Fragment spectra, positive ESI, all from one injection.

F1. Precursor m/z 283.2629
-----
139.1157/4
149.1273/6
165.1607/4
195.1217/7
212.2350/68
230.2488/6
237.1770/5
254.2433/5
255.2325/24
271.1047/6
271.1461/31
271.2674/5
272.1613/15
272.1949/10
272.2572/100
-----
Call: Ion formula probably C18H35O2+. Some main peaks are unassigned, so the spectrum may be mixed. RT 72 s.

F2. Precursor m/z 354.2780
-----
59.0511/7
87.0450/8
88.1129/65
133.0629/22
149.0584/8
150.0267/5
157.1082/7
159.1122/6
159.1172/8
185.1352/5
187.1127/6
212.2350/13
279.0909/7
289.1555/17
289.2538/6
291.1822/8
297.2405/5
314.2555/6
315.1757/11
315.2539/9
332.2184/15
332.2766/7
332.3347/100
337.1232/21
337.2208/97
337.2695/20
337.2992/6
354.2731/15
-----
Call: By mass alone: 159.1172 C12H15+, 88.1129 C5H14N+, 87.0450 C4H7O2+. RT 68 s.

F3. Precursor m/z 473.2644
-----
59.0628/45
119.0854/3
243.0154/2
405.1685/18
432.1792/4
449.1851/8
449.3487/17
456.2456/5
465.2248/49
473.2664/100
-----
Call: Ion formula probably C24H42O7P+. May be an in-source fragment. Some main peaks are unassigned, so the spectrum may be mixed. RT 76 s.

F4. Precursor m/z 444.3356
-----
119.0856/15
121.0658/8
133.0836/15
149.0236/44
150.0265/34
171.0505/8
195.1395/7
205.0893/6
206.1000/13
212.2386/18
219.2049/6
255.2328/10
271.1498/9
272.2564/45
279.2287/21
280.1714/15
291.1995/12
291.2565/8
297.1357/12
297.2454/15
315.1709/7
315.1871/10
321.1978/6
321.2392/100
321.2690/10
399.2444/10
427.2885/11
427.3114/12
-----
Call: Losses from the precursor: NH3 to 427.3114. By mass alone: 121.0658 C8H9O+, 119.0856 C9H11+. RT 73 s.

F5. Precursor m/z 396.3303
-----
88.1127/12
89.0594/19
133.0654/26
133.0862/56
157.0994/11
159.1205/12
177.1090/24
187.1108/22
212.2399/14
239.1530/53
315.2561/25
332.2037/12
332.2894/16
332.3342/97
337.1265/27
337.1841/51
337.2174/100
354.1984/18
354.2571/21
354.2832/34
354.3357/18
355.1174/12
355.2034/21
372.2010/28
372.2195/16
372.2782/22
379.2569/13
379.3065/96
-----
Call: Losses from the precursor: C3H6 to 354.2832. By mass alone: 89.0594 C4H9O2+, 88.1127 C5H14N+. RT 68 s.

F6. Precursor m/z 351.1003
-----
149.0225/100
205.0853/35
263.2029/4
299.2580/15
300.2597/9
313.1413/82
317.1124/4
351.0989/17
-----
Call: [M+K]+ of C19H20O4; a weak lead is Benzyl butyl phthalate, CCCCOC(=O)c1ccccc1C(=O)OCc1ccccc1 or something close to it. Another ion of the same compound would help confirm this. (p = 0.65). RT 66 s.
Fragment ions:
  m/z 351.0989 precursor
  m/z 205.0853 C12H13O3+
  m/z 149.0225 C8H5O3+

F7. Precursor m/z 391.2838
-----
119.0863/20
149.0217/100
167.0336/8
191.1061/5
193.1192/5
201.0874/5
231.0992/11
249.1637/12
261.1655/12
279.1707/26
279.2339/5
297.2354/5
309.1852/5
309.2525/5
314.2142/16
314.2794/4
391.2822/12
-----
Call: Ion C24H39O4+, likely [M+H]+ of C24H38O4; structure open. Some main peaks are unassigned, so the spectrum may be mixed. RT 76 s.

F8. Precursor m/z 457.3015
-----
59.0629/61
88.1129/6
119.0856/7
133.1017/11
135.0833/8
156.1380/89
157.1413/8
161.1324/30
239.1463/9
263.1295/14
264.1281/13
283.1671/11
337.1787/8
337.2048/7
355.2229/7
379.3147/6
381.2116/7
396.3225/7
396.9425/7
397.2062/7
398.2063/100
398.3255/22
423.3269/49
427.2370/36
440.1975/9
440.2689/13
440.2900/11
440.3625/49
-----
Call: By mass alone: 161.1324 C12H17+, 133.1017 C10H13+, 119.0856 C9H11+, 88.1129 C5H14N+. RT 69 s.

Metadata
Sample metadata: run type: pooled QC
Study: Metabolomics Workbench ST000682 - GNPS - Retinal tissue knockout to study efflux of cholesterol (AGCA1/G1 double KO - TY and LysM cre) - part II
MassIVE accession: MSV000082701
